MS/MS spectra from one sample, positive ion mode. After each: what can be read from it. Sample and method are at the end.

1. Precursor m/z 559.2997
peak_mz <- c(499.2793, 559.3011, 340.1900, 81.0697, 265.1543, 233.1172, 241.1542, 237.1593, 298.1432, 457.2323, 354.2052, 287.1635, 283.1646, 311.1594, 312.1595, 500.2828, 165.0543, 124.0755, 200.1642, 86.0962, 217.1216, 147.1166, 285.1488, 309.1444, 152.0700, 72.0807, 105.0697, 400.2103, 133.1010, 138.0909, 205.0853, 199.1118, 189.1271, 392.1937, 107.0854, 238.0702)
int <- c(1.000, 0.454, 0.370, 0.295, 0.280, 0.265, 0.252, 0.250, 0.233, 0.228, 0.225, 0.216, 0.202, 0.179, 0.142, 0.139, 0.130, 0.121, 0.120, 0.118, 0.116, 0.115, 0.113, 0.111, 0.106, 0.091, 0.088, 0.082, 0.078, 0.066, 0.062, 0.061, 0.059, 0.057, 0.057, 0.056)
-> Formula candidates: C30H43N2O8+, score 0.58. Losses from the precursor: C2H4O2 to 499.2793. Small ions: 152.0700 C8H10NO2+, 147.1166 C11H15+, 124.0755 C7H10NO+, 86.0962 C5H12N+, 81.0697 C6H9+. RT = 6.0 min

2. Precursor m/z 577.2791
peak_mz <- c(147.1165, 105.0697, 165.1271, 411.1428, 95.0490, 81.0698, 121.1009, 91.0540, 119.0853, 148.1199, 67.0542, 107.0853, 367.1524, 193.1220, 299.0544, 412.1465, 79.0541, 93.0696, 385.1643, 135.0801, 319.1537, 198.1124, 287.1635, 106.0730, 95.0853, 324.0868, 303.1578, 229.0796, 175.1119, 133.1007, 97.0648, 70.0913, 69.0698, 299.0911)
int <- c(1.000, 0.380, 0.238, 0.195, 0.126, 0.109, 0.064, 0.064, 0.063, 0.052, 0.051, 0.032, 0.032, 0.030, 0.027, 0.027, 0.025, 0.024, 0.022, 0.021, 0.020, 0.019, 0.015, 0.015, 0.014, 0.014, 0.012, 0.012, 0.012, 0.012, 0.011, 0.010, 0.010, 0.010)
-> Ion formula probably C34H41O8+. Estimated probability 0.51. RT = 5.6 min

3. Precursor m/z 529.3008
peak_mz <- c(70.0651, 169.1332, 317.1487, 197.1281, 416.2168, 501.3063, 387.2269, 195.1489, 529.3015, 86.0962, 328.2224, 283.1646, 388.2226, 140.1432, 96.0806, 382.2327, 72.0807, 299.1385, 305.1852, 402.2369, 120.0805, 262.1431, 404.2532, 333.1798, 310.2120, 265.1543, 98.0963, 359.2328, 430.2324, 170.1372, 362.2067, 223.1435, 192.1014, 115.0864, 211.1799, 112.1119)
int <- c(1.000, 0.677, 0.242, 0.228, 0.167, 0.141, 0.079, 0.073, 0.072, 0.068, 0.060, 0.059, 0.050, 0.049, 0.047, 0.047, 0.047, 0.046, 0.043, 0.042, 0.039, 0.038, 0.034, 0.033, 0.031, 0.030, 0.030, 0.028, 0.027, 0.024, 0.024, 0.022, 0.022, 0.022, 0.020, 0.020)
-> Likely formula C28H40N4O6 ([M+H]+, ion C28H41N4O6+). Estimated probability 0.81. RT = 5.7 min.
Candidates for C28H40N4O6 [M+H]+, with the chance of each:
CC(C)CC1NC(=O)C(C)OC(=O)C(Cc2ccccc2)NC(=O)C(C(C)C)NC(=O)C2CCCN2C1=O (in silico) (11%)
CC(C)CC1NC(=O)C(C(C)C)NC(=O)C(Cc2ccccc2)NC(=O)C2CCCN2C(=O)C(C)OC1=O (in silico) (3%)
something else (86%)

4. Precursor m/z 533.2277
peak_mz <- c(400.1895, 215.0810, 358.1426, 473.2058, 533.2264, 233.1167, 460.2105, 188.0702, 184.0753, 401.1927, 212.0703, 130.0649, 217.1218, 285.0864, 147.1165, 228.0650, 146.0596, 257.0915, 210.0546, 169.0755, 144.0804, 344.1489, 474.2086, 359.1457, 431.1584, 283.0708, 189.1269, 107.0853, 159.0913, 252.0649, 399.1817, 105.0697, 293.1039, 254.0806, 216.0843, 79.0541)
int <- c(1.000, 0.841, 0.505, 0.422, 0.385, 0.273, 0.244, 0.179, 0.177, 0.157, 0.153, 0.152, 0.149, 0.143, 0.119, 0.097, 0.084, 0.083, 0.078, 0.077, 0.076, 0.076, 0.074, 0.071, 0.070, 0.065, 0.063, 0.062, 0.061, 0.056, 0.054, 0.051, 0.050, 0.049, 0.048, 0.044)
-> Formula candidates: C30H33N2O7+, score 0.13. Losses from the precursor: C2H4O2 to 473.2058. Small ions: 159.0913 C10H11N2+, 147.1165 C11H15+, 144.0804 C10H10N+, 130.0649 C9H8N+, 107.0853 C8H11+. Possible markers: 130.0649 (indole methylene). RT = 5.6 min

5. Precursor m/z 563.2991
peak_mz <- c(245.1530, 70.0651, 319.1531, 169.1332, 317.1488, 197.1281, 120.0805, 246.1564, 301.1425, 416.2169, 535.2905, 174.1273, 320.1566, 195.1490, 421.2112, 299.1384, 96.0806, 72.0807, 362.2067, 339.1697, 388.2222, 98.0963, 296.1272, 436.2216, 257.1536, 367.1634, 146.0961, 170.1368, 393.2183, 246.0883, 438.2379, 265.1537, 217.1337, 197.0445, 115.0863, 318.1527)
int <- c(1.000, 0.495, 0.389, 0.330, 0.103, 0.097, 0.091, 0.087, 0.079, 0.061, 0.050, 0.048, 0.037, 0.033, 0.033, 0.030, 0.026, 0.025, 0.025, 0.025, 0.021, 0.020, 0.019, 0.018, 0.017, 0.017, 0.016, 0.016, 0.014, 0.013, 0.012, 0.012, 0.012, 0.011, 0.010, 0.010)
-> Small ions: 169.1332 C9H17N2O+, 120.0805 C8H10N+, 70.0651 C4H8N+. Possible markers: 70.0651 (proline immonium). RT = 5.7 min

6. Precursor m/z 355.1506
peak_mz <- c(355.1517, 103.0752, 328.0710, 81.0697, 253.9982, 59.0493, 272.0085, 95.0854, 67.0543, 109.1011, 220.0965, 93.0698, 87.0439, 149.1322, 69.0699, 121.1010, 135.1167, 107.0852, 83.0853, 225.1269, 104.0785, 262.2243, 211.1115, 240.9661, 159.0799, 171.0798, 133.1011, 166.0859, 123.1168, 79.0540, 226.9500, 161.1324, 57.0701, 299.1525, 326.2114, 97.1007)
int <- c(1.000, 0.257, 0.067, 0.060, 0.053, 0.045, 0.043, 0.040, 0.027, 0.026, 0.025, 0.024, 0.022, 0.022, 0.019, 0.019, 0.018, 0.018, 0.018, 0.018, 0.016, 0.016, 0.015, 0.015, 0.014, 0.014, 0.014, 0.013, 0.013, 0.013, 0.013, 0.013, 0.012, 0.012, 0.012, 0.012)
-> Ion formula probably C19H24NaO5+. Estimated probability 0.58. RT = 5.9 min

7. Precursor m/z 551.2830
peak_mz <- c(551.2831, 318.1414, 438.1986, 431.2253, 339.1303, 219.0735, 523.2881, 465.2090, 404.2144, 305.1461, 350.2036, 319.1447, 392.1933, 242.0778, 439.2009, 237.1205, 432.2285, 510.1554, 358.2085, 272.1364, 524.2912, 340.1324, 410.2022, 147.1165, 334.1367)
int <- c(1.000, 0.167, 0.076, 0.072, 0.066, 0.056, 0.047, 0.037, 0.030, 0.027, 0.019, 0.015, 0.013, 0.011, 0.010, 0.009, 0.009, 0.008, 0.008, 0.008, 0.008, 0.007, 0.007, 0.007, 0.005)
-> Ion formula probably C27H44NaO10+. A better scan would help confirm this. RT = 5.7 min

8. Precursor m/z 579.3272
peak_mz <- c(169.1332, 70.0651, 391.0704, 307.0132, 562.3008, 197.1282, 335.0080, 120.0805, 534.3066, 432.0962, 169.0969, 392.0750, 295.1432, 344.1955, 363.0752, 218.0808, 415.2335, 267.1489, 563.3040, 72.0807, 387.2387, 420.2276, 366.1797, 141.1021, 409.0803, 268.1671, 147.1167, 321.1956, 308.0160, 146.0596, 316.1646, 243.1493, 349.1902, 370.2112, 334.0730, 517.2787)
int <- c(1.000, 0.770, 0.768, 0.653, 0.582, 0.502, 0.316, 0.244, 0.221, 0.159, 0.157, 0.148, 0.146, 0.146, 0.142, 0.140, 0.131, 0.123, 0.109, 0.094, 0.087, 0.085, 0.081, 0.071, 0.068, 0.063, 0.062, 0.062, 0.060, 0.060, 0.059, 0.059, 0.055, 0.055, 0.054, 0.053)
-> Likely formula C31H42N6O5 ([M+H]+, ion C31H43N6O5+). Estimated probability 0.83. RT = 5.2 min

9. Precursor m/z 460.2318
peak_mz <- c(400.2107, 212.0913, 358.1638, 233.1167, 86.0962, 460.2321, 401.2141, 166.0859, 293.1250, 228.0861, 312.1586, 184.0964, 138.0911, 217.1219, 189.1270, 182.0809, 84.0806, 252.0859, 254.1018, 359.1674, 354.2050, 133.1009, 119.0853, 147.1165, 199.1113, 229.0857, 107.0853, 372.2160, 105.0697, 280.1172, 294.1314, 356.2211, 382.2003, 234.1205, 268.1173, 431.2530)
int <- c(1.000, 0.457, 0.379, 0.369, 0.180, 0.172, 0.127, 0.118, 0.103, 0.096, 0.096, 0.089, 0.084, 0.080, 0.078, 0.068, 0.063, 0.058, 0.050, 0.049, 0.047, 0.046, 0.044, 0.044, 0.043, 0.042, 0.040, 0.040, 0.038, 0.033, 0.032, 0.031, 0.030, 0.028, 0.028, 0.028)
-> Likely formula C25H33NO7 ([M+H]+, ion C25H34NO7+). Estimated probability 0.80. RT = 5.8 min

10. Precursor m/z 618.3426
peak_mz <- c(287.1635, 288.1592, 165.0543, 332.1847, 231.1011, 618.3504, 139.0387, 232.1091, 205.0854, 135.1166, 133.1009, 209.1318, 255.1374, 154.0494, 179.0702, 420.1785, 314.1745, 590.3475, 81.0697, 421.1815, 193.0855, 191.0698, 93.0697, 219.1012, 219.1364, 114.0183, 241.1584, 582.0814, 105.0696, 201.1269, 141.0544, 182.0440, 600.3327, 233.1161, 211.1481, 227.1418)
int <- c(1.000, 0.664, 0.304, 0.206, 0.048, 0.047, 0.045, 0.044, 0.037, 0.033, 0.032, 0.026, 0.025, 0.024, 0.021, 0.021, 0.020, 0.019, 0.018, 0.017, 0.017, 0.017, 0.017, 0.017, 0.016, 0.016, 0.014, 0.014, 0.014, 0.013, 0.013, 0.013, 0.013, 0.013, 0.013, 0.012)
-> Formula candidates: C37H48NO7+, score 0.42. RT = 5.4 min

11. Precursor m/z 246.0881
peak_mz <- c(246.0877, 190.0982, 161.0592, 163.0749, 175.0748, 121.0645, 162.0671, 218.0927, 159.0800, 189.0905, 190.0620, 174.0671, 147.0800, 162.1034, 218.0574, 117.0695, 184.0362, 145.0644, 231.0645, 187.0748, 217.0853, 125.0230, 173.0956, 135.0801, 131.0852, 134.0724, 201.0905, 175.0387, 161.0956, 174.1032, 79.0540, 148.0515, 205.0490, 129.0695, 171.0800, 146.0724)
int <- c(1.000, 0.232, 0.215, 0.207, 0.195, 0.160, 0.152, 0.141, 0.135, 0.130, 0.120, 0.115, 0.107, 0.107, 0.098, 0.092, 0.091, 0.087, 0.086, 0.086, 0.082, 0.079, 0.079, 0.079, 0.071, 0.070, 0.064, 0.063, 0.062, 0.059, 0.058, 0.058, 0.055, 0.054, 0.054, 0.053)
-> Reads as calcium adduct ion (CaC8H18N2O4+). Estimated probability 0.54. RT = 5.7 min

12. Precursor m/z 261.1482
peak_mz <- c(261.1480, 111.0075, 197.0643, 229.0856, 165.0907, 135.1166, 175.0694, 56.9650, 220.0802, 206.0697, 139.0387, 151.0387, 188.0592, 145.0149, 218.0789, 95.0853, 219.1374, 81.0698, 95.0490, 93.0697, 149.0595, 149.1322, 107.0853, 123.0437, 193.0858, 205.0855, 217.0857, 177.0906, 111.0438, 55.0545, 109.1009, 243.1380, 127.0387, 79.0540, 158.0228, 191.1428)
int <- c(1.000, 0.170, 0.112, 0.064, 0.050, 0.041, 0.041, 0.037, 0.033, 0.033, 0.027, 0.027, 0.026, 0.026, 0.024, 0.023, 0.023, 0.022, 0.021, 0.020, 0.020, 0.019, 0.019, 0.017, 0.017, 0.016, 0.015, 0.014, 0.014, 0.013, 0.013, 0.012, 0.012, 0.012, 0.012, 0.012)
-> Ion formula probably C16H21O3+. Estimated probability 0.84. RT = 5.7 min.
Candidates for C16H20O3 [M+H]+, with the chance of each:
methyl 5-(1-adamantyl)furan-2-carboxylate, COC(=O)c1ccc(C23CC4CC(CC(C4)C2)C3)o1 (7%)
C=C(C)C1CCC(C)=CC1c1c(O)cc(O)cc1O (5%)
methyl 5-(1-adamantyl)furan-3-carboxylate, COC(=O)c1coc(C23CC4CC(CC(C4)C2)C3)c1 (4%)
something else (84%)

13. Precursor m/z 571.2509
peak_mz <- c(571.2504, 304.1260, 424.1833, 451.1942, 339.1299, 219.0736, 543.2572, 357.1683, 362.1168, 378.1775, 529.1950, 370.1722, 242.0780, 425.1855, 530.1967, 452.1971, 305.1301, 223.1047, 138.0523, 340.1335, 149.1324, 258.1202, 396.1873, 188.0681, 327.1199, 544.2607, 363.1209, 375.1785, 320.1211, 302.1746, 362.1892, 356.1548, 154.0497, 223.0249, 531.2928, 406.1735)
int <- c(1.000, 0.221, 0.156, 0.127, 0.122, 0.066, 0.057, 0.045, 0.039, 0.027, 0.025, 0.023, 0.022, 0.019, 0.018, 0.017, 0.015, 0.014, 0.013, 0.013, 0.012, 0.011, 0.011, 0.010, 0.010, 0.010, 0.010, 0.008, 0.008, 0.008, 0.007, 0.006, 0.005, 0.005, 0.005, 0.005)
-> Losses from the precursor: CO to 543.2572. Small ions: 149.1324 C11H17+. RT = 5.5 min

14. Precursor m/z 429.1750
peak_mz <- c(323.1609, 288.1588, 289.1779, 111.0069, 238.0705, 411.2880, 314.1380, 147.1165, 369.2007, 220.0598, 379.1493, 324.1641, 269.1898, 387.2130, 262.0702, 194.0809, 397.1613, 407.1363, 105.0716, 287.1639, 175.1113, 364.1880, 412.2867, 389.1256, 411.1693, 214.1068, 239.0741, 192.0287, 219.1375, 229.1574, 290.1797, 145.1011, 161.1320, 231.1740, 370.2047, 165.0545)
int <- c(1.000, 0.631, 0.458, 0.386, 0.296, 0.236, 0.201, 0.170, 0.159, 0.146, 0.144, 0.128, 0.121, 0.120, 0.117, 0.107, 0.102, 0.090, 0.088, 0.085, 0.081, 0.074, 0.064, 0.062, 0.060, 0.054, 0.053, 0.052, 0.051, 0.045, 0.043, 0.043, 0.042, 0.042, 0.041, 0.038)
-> Small ions: 147.1165 C11H15+, 111.0069 C5H3O3+. RT = 5.3 min

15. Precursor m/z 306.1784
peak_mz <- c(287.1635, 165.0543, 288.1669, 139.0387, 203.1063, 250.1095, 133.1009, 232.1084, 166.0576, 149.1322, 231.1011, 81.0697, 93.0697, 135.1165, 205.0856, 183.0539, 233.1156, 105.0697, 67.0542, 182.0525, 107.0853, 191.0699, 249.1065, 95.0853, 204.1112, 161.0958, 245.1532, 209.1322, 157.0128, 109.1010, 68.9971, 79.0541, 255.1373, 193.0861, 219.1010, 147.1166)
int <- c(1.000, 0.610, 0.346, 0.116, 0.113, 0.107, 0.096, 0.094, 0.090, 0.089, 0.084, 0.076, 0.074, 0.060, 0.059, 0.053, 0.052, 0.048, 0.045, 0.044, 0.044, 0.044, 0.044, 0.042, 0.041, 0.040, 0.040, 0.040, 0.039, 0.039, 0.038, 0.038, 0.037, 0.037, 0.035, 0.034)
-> Small ions: 149.1322 C11H17+, 139.0387 C7H7O3+, 135.1165 C10H15+, 93.0697 C7H9+, 81.0697 C6H9+. RT = 5.8 min

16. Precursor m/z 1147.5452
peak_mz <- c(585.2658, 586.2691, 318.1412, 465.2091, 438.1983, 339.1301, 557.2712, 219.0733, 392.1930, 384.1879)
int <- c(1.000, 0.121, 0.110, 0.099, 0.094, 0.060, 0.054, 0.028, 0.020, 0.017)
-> The ion is C62H76N8NaO12+. Another ion of the same compound would help confirm this. Some main peaks are unassigned, so the spectrum may be mixed. RT = 5.8 min

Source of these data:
Source: Alternaria
Mass spectrometer: Q Exactive
Sample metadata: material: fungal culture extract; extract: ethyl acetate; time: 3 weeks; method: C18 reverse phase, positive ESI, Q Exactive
Data set: Chemical and Genetic Fungal Diversity
Keywords: LCMS, ALTERNARIA
